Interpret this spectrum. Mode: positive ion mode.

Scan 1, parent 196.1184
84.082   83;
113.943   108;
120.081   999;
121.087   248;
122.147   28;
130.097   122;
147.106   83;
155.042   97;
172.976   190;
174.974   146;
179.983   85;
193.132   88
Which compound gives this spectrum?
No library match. No confident formula. By mass alone: 120.081 C8H10N+, 84.082 C5H10N+. Commonly read as 120.081 (phenylalanine immonium), though other structures fit. RT 98 s.

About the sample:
Organism or sample type: Staphylococcus aureus
Instrument: maXis
Clinical group: atopic dermatitis
Extract: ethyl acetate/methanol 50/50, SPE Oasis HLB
Material: bacterial isolate extract
Dataset: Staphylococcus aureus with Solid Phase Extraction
